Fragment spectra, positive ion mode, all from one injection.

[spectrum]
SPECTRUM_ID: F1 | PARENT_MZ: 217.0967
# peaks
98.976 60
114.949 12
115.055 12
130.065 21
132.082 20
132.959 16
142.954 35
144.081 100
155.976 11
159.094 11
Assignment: Likely formula C12H12N2O2 ([M+H]+, ion C12H13N2O2+). Elutes at 132 s.

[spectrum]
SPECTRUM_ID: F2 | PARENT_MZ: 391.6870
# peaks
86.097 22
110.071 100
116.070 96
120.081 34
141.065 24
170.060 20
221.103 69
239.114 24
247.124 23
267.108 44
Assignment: Fragments with one fitting formula: 141.065 C6H9N2O2+, 120.081 C8H10N+, 116.070 C5H10NO2+, 110.071 C5H8N3+, 86.097 C5H12N+. Elutes at 138 s.

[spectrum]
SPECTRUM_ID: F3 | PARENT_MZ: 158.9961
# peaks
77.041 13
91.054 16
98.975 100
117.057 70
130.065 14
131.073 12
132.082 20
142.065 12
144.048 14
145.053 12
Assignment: Likely iron adduct ion: FeC2H7N4O+. This scan alone may not settle the call. (p = 0.78). Elutes at 138 s.

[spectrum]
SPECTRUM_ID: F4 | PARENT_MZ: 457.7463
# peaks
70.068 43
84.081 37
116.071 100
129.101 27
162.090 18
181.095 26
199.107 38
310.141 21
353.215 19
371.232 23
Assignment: Fragments with one fitting formula: 116.071 C5H10NO2+, 84.081 C5H10N+. Elutes at 145 s.

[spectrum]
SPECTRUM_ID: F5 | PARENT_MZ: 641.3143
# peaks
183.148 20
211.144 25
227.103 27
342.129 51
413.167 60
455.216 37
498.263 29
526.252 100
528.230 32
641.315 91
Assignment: Likely formula C28H44N6O11 ([M+H]+, ion C28H45N6O11+). (p = 0.76). Elutes at 145 s.
Ranked candidates for C28H44N6O11 [M+H]+: 12% CCC(C)C(N)C(=O)N1CCCC1C(=O)NC(CCC(=O)O)C(=O)NC(CC(=O)O)C(=O)NC(C)C(=O)N1CCCC1C(=O)O (in silico); 88% not listed
Assigned peaks: 641.315 precursor; 528.230 C22H34N5O10+; 526.252 C23H36N5O9+; 498.263 C20H40N3O11+; 455.216 C25H31N2O6+; 413.167 C17H25N4O8+; 211.144 C11H19N2O2+

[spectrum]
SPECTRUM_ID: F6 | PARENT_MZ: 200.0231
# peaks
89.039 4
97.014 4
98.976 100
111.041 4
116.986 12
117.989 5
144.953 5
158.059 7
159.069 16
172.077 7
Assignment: Likely inorganic or metal-containing ion. (p = 0.80). Elutes at 148 s.

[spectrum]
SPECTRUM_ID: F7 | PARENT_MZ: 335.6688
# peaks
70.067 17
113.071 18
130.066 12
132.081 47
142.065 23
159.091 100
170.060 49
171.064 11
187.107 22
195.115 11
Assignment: Fragments with one fitting formula: 132.081 C9H10N+, 113.071 C5H9N2O+. Elutes at 149 s.

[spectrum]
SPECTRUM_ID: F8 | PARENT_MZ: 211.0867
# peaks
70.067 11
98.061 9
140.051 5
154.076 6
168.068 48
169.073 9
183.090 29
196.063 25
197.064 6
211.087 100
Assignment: Likely formula C13H10N2O ([M+H]+, ion C13H11N2O+). Elutes at 154 s.

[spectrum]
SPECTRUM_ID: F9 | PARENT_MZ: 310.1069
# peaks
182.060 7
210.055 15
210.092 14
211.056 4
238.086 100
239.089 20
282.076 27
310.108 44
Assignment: Best ion formula, uncertain: C18H16NO4+. (p = 0.58). Elutes at 154 s.
Assigned peaks: 310.108 precursor; 282.076 C16H12NO4+ loss of C2H4; 238.086 C15H12NO2+ loss of C3H4O2; 210.092 C14H12NO+; 210.055 C13H8NO2+; 182.060 C12H8NO+

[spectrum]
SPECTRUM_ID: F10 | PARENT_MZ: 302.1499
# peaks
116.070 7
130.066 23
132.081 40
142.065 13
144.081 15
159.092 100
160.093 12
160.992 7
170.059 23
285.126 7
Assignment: [M+H]+ of C16H19N3O3; probably trp-pro, NC(Cc1c[nH]c2ccccc12)C(=O)N1CCCC1C(=O)O or a near isomer. (p = 0.81). Elutes at 160 s.
Ranked candidates for C16H19N3O3 [M+H]+: 81% trp-pro, NC(Cc1c[nH]c2ccccc12)C(=O)N1CCCC1C(=O)O; 19% not listed
Assigned peaks: 170.059 C11H8NO+; 159.092 C10H11N2+; 144.081 C10H10N+; 142.065 C10H8N+; 132.081 C9H10N+; 116.070 C5H10NO2+

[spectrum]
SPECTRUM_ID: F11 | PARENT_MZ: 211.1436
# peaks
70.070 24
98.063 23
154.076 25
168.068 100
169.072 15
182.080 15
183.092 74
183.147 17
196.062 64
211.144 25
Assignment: Best ion formula, uncertain: C11H19N2O2+. Much of the strong signal is not assigned to this ion. Elutes at 160 s.

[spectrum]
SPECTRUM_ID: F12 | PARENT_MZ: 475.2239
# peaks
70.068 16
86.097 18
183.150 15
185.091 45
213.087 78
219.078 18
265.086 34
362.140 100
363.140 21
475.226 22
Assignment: Likely formula C20H34N4O7S ([M+H]+, ion C20H35N4O7S+). (p = 0.84). Elutes at 162 s.
Ranked candidates for C20H34N4O7S [M+H]+: 8% CCC(C)C(N)C(=O)N1CCCC1C(=O)NC(CC(=O)O)C(=O)NC(CCSC)C(=O)O (in silico); 3% CSCCC(NC(=O)C(CC(=O)O)NC(=O)C1CCCN1C(=O)C(N)CC(C)C)C(=O)O (in silico); 89% not listed
Assigned peaks: 475.226 precursor; 213.087 C9H13N2O4+; 185.091 C8H13N2O3+; 183.150 C10H19N2O+; 86.097 C5H12N+

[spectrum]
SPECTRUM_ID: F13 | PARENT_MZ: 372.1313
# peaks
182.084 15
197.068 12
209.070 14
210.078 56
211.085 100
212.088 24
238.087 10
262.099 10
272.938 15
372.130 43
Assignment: Best ion formula, uncertain: C20H17F3N3O+. This scan alone may not settle the call. Elutes at 169 s.

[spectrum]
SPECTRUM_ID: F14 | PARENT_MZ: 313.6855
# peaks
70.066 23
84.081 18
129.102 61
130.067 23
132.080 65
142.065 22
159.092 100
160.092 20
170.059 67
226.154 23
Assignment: Fragments with one fitting formula: 84.081 C5H10N+, 70.066 C4H8N+. Elutes at 174 s.

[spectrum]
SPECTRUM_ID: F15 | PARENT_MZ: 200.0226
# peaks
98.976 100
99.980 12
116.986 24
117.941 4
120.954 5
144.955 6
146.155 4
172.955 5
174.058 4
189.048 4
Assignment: Likely inorganic or metal-containing ion. (p = 0.80). Elutes at 174 s.

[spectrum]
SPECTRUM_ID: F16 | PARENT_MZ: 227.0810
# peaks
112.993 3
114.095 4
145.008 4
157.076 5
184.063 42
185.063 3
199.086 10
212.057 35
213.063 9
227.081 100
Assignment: Likely formula C13H10N2O2 ([M+H]+, ion C13H11N2O2+). This scan alone may not settle the call. (p = 0.76). Elutes at 175 s.
Ranked candidates for C13H10N2O2 [M+H]+: 9% C[n+]1c2cc(O)ccc2nc2c([O-])cccc21 (in silico); 3% 6-Methoxyphenazin-1-ol, COc1cccc2nc3c(O)cccc3nc12; 88% not listed
Assigned peaks: 227.081 precursor; 212.057 C12H8N2O2+•; 199.086 C12H11N2O+ loss of CO; 184.063 C11H8N2O+•; 157.076 C10H9N2+ loss of C3H2O2

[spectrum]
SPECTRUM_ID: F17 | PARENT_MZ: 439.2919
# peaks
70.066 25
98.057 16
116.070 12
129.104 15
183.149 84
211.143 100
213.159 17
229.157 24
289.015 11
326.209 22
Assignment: Likely formula C22H38N4O5 ([M+H]+, ion C22H39N4O5+). This scan alone may not settle the call. (p = 0.88). Elutes at 181 s.
Ranked candidates for C22H38N4O5 [M+H]+: 6% CCC(C)C(N)C(=O)N1CCCC1C(=O)NC(CC(C)C)C(=O)N1CCCC1C(=O)O (in silico); 5% CC(C)CC(N)C(=O)N1CCCC1C(=O)NC(CC(C)C)C(=O)N1CCCC1C(=O)O (in silico); 3% CCC(C)C(NC(=O)C1CCCN1C(=O)C(N)CC(C)C)C(=O)N1CCCC1C(=O)O (in silico); 86% not listed
Assigned peaks: 229.157 C14H19N3+•; 213.159 C11H21N2O2+; 211.143 C11H19N2O2+; 183.149 C10H19N2O+; 116.070 C5H10NO2+

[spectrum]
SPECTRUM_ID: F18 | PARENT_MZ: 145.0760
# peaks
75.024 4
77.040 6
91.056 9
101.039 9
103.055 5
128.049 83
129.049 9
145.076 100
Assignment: Likely formula C9H8N2 ([M+H]+, ion C9H9N2+). This scan alone may not settle the call. (p = 0.92). Elutes at 182 s.
Ranked candidates for C9H8N2 [M+H]+: 12% 2-aminoquinoline, Nc1ccc2ccccc2n1; 5% isoquinolin-1-amine, Nc1nccc2ccccc12; 83% not listed
Assigned peaks: 145.076 precursor; 128.049 C9H6N+ loss of NH3; 101.039 C8H5+ loss of CH4N2

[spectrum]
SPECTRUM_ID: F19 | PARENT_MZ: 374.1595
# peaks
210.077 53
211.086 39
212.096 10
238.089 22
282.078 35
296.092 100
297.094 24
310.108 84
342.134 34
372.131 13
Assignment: Best ion formula, uncertain: C20H24NO6+. (p = 0.74). Elutes at 185 s.
Assigned peaks: 342.134 C19H20NO5+ loss of CH4O; 310.108 C18H16NO4+ loss of C2H8O2; 296.092 C17H14NO4+ loss of C3H10O2

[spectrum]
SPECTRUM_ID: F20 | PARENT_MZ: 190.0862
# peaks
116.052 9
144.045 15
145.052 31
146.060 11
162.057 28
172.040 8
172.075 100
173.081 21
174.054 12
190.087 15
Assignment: Likely formula C11H11NO2 ([M+H]+, ion C11H12NO2+). This scan alone may not settle the call. (p = 0.89). Elutes at 186 s.
Assigned peaks: 190.087 precursor; 174.054 C10H8NO2+ loss of CH4; 172.075 C11H10NO+ loss of H2O; 146.060 C9H8NO+ loss of C2H4O; 145.052 C9H7NO+•; 144.045 C9H6NO+ loss of C2H6O

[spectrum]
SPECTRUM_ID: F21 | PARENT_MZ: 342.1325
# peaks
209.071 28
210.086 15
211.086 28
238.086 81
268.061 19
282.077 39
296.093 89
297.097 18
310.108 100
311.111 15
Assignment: Best ion formula, uncertain: C19H20NO5+. This scan alone may not settle the call. (p = 0.83). Elutes at 189 s.
Ranked candidates for C19H21NO6 [M+H-H2O]+: 17% Oxodipine, CCOC(=O)C1=C(C)NC(C)=C(C(=O)OC)C1c1cccc2c1OCO2; 83% not listed
Assigned peaks: 310.108 C18H16NO4+ loss of CH4O; 296.093 C17H14NO4+ loss of C2H6O; 282.077 C16H12NO4+ loss of C3H8O; 268.061 C15H10NO4+ loss of C4H10O; 238.086 C15H12NO2+

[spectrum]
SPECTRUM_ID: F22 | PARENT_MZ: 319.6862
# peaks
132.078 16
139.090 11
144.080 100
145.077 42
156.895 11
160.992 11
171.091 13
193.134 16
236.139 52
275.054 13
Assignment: No annotation. Elutes at 193 s.

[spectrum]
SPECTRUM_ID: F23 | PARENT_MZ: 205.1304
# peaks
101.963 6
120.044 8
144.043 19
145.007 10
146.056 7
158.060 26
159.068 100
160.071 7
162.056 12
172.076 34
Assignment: Composition C10H18N2NaO+; not identified further. This ion alone may not settle the call. Much of the strong signal is not assigned to this ion. Elutes at 210 s.

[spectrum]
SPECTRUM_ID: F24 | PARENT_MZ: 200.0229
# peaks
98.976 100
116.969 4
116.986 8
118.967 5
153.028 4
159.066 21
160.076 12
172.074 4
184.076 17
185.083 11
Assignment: Likely calcium adduct ion: CaC6H10NO4+. (p = 0.62). Elutes at 211 s.

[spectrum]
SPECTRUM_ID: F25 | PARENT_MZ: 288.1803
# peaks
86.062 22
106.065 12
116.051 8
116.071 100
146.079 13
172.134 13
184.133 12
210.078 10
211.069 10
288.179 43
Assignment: Best ion formula, uncertain: C14H26NO5+. (p = 0.58). Elutes at 212 s.
Ranked candidates for C14H25NO5 [M+H]+: 15% 5-methoxy-2-(octanoylamino)-5-oxopentanoic acid, CCCCCCCC(=O)NC(CCC(=O)OC)C(=O)O; 85% not listed
Assigned peaks: 288.179 precursor; 184.133 C10H18NO2+; 172.134 C9H18NO2+; 116.071 C5H10NO2+; 106.065 C7H8N+

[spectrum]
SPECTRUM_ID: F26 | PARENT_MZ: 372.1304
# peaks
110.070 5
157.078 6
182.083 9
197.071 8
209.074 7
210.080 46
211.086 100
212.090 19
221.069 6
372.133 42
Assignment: [M+H]+ of C20H16F3N3O; best candidate, uncertain: O=C(Nc1cccc(C(F)(F)F)c1)c1ccccc1NCc1ccncc1. This scan alone may not settle the call. (p = 0.61). Elutes at 214 s.
Ranked candidates for C20H16F3N3O [M+H]+: 61% O=C(Nc1cccc(C(F)(F)F)c1)c1ccccc1NCc1ccncc1; 39% not listed
Assigned peaks: 372.133 precursor; 211.086 C13H11N2O+; 197.071 C12H9N2O+

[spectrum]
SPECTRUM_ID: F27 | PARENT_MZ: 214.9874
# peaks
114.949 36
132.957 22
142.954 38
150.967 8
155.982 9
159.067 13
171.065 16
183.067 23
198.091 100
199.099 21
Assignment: Likely inorganic or metal-containing ion. This scan alone may not settle the call. (p = 0.78). Elutes at 214 s.

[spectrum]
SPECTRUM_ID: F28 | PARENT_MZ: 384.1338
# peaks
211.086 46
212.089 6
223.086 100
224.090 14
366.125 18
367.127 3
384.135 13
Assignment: Best ion formula, uncertain: C23H18N3O3+. This scan alone may not settle the call. (p = 0.67). Elutes at 220 s.
Assigned peaks: 384.135 precursor; 366.125 C23H16N3O2+ loss of H2O; 223.086 C14H11N2O+; 211.086 C13H11N2O+

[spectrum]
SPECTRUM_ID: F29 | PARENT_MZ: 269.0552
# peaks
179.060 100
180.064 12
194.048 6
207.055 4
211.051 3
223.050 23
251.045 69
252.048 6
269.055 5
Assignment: Likely Phenazine-1,6-dicarboxylic acid, O=C(O)c1cccc2nc3c(C(=O)O)cccc3nc12 (C14H8N2O4, [M+H]+). Likely class: Diazanaphthalenes. (p = 0.79). Elutes at 222 s.
Ranked candidates for C14H8N2O4 [M+H]+: 79% Phenazine-1,6-dicarboxylic acid, O=C(O)c1cccc2nc3c(C(=O)O)cccc3nc12; 21% not listed
Assigned peaks: 269.055 precursor; 223.050 C13H7N2O2+ loss of CH2O2; 179.060 C12H7N2+ loss of C2H2O4

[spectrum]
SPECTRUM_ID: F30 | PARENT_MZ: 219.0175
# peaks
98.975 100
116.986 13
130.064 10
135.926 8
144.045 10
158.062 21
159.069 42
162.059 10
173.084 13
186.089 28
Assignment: Likely inorganic or metal-containing ion. This scan alone may not settle the call. (p = 0.78). Elutes at 226 s.

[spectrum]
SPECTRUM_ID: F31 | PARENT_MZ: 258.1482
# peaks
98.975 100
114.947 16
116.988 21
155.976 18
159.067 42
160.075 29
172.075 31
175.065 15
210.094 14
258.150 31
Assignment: Likely formula C16H19NO2 ([M+H]+, ion C16H20NO2+). Much of the strong signal is not assigned to this ion. Elutes at 231 s.

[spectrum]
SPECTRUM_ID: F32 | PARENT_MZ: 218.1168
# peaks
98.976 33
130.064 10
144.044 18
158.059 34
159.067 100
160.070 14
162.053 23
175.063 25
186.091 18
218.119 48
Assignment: Composition C13H16NO2+; not identified further. This scan alone may not settle the call. Elutes at 232 s.

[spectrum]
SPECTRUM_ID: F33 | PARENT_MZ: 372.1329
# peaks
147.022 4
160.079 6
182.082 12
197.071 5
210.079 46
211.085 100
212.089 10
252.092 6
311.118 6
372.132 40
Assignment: [M+H]+ of C20H16F3N3O; best candidate, uncertain: O=C(Nc1cccc(C(F)(F)F)c1)c1ccccc1NCc1ccncc1. This scan alone may not settle the call. (p = 0.62). Elutes at 237 s.
Ranked candidates for C20H16F3N3O [M+H]+: 62% O=C(Nc1cccc(C(F)(F)F)c1)c1ccccc1NCc1ccncc1; 38% not listed
Assigned peaks: 372.132 precursor; 252.092 C15H11FN3+; 211.085 C13H11N2O+; 210.079 C13H10N2O+•; 197.071 C12H9N2O+

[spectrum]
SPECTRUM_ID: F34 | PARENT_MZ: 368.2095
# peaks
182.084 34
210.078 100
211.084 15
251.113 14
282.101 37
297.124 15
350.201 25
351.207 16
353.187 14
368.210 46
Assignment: Mass differences fit H2O to 350.201. Elutes at 242 s.

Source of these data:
Sample origin: Pseudomonas aeruginosa
MS platform: impact
Study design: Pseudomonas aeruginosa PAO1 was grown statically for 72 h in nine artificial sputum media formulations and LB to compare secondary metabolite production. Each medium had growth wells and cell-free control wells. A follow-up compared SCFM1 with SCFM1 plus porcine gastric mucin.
Sample metadata: strain: PAO1; porcine gastric mucin % w/v: 0.5; time: 72 h; medium: Romling artificial sputum medium; setting: static 24-well plate, 37 C
Project: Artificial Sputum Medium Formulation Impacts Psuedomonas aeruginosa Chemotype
Tags: artificial sputum medium, ASM, Biofilm
Accession: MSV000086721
